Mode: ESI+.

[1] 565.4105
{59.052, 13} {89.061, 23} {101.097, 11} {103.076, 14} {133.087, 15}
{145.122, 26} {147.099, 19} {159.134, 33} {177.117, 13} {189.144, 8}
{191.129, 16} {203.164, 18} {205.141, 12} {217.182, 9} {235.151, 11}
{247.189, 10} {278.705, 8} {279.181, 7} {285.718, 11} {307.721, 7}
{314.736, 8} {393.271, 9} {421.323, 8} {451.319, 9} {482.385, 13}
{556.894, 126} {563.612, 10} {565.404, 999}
By mass alone: 103.076 C5H11O2+, 101.097 C6H13O+. RT 0.7 min.

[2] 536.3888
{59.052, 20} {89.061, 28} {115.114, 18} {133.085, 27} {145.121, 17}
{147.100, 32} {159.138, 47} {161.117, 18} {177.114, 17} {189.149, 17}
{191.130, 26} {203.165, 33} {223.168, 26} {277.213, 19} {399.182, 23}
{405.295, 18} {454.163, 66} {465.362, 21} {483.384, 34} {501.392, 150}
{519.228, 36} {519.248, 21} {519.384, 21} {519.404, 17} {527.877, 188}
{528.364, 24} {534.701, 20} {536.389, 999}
By mass alone: 89.061 C4H9O2+. RT 0.9 min.

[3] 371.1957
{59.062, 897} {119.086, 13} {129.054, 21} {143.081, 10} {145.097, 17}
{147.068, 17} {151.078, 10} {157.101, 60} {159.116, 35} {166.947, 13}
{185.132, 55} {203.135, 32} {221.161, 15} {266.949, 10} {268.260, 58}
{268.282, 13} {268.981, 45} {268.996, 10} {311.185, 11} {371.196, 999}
The ion is C21H27N2O4+. Another ion of the same compound would help confirm this. RT 1.1 min.

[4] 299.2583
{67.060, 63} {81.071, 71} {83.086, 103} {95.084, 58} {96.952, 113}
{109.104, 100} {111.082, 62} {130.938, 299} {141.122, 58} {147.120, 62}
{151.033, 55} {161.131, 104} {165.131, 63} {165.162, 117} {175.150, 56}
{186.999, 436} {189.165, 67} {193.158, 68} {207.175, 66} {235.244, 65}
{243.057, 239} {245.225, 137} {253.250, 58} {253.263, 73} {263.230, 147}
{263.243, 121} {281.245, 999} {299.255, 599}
The ion is C18H35O3+. This scan alone may not settle the call. RT 1.1 min.

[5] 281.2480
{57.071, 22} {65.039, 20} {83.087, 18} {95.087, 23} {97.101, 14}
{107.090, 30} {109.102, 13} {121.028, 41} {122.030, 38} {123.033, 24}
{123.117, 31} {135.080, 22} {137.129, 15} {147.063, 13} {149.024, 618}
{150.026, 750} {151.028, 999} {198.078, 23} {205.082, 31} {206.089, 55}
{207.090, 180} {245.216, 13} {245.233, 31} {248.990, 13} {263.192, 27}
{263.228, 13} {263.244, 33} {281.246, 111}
Tentative composition C18H33O2+. The call may need more than this one scan. Some main peaks are unassigned, so the spectrum may be mixed. RT 1.2 min.

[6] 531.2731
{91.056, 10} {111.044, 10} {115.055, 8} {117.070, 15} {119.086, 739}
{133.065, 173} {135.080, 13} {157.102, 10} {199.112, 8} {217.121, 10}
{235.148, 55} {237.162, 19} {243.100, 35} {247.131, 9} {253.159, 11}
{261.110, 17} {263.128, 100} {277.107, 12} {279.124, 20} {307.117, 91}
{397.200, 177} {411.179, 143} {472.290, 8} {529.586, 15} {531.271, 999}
Tentative composition C33H39O6+. Another ion of the same compound would help confirm this. RT 2.2 min.
Peak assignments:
  531.271 precursor
  411.179 C24H27O6+ (loss of C9H12)
  397.200 C24H29O5+ (loss of C9H10O)
  307.117 C16H19O6+
  263.128 C15H19O4+
  243.100 C15H15O3+
  235.148 C18H19+
  133.065 C9H9O+
  119.086 C9H11+

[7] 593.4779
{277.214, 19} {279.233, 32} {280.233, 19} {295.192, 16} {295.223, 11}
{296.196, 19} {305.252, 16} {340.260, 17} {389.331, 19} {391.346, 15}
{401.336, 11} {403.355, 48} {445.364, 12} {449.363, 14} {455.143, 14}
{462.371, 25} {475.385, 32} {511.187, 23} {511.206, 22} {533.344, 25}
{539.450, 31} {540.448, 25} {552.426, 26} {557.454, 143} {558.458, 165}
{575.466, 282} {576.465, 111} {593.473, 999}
The ion is C36H65O6+. This scan alone may not settle the call. RT 2.2 min.
Peak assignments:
  593.473 precursor
  575.466 C36H63O5+ (loss of H2O)
  557.454 C36H61O4+ (loss of 2 H2O)
  449.363 C28H49O4+ (loss of C8H16O2)
  445.364 C29H49O3+ (loss of C7H16O3)
  403.355 C27H47O2+ (loss of C9H18O4)
  295.192 C17H27O4+
  279.233 C18H31O2+
  277.214 C18H29O2+

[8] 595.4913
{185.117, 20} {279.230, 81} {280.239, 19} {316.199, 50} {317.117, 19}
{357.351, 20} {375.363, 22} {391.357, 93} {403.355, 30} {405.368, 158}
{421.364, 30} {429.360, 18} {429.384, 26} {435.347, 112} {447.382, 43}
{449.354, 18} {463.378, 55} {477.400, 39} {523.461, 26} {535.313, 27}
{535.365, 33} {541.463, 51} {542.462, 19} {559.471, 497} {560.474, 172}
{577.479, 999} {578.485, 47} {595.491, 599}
Likely formula C36H66O6 ([M+H]+, ion C36H67O6+). RT 2.3 min.
Peak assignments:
  595.491 precursor
  577.479 C36H65O5+ (loss of H2O)
  559.471 C36H63O4+ (loss of 2 H2O)
  541.463 C36H61O3+ (loss of 3 H2O)
  463.378 C29H51O4+ (loss of C7H16O2)
  447.382 C29H51O3+ (loss of C7H16O3)
  435.347 C27H47O4+ (loss of C9H20O2)
  391.357 C26H47O2+
  279.230 C18H31O2+

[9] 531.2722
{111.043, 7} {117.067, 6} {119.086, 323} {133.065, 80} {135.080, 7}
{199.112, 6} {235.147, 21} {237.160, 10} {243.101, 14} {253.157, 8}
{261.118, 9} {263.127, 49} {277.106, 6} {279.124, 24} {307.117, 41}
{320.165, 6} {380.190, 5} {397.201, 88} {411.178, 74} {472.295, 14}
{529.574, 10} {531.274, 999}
Tentative composition C33H39O6+. Another ion of the same compound would help confirm this. RT 2.3 min.
Peak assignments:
  531.274 precursor
  411.178 C24H27O6+ (loss of C9H12)
  397.201 C24H29O5+ (loss of C9H10O)
  307.117 C16H19O6+
  279.124 C15H19O5+
  263.127 C15H19O4+
  243.101 C15H15O3+
  235.147 C18H19+
  133.065 C9H9O+
  119.086 C9H11+

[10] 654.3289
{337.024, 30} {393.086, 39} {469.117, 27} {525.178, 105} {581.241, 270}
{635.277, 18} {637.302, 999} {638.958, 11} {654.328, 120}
Tentatively CC(C)(C)c1ccc(OP2(=O)OCC3(CO2)COP(=O)(Oc2ccc(C(C)(C)C)cc2C(C)(C)C)OC3)c(C(C)(C)C)c1 (C33H50O8P2, [M+NH4]+). RT 2.6 min.
Structure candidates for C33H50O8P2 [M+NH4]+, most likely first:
  CC(C)(C)c1ccc(OP2(=O)OCC3(CO2)COP(=O)(Oc2ccc(C(C)(C)C)cc2C(C)(C)C)OC3)c(C(C)(C)C)c1, p=63%
  none of these, p=37%
Peak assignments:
  654.328 precursor
  637.302 C33H51O8P2+ (loss of NH3)
  581.241 C29H43O8P2+ (loss of C4H11N)
  525.178 C25H35O8P2+ (loss of C8H19N)

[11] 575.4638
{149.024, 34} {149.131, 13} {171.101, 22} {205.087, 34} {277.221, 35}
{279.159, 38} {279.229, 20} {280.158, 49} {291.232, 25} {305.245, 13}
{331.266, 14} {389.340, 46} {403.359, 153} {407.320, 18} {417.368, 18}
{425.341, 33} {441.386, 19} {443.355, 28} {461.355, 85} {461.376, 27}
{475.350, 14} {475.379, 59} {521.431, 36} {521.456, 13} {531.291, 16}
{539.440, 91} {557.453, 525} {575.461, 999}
Tentative composition C36H63O5+. Another ion of the same compound would help confirm this. RT 2.7 min.
Peak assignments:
  575.461 precursor
  557.453 C36H61O4+ (loss of H2O)
  521.431 C36H57O2+ (loss of 3 H2O)
  475.379 C30H51O4+ (loss of C6H12O)
  461.376 C33H49O+ (loss of C3H14O4)
  443.355 C29H47O3+ (loss of C7H16O2)
  403.359 C27H47O2+ (loss of C9H16O3)
  389.340 C26H45O2+ (loss of C10H18O3)
  291.232 C19H31O2+
  279.159 C16H23O4+
  205.087 C12H13O3+
  171.101 C9H15O3+
  149.024 C8H5O3+

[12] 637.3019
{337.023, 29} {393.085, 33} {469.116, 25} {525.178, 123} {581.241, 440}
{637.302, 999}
Tentative composition C33H51O8P2+. Another ion of the same compound would help confirm this. RT 2.8 min.
Peak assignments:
  637.302 precursor
  581.241 C29H43O8P2+ (loss of C4H8)
  525.178 C25H35O8P2+ (loss of C8H16)
  469.116 C21H27O8P2+ (loss of C12H24)
  393.085 C15H23O8P2+

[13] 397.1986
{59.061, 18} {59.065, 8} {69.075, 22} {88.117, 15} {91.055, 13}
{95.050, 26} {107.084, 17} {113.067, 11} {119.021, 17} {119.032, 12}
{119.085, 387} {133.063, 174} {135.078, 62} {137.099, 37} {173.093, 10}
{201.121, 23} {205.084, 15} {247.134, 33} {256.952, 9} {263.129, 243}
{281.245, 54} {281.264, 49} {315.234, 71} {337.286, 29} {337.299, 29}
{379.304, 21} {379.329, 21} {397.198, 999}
Tentative composition C24H29O5+. The call may need more than this one scan. RT 2.8 min.
Peak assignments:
  397.198 precursor
  263.129 C15H19O4+ (loss of C9H10O)
  247.134 C15H19O3+ (loss of C9H10O2)
  119.085 C9H11+
  107.084 C8H11+
  95.050 C6H7O+

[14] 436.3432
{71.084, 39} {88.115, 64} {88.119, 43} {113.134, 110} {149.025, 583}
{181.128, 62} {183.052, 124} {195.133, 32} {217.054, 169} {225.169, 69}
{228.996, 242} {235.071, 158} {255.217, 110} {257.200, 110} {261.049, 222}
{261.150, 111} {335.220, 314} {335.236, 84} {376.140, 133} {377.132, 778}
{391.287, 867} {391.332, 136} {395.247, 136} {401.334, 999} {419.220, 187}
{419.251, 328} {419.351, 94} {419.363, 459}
Precursor loses C2H7N to 391.287. By mass alone: 113.134 C8H17+. RT 3.0 min.

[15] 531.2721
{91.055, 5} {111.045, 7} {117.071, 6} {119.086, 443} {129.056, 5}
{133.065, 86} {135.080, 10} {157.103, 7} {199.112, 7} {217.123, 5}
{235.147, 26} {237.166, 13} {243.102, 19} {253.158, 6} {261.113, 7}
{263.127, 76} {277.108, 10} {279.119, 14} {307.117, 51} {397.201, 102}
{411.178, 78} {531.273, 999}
Tentative composition C33H39O6+. Another ion of the same compound would help confirm this. RT 3.1 min.
Peak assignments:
  531.273 precursor
  411.178 C24H27O6+ (loss of C9H12)
  397.201 C24H29O5+ (loss of C9H10O)
  307.117 C16H19O6+
  263.127 C15H19O4+
  243.102 C15H15O3+
  235.147 C18H19+
  133.065 C9H9O+
  119.086 C9H11+

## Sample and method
Species: Homo sapiens
Study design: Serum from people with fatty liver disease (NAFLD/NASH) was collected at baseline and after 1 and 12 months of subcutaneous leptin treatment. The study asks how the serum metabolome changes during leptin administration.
Clinical group: fatty liver disease (NAFLD)
Material: serum
Treatment: subcutaneous leptin
Method: positive mode QTOF
Time: baseline
Dataset: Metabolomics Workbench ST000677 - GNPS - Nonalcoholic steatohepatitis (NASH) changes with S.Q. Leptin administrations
Keywords: Metabolomics Workbench, ST000677, MS analysis
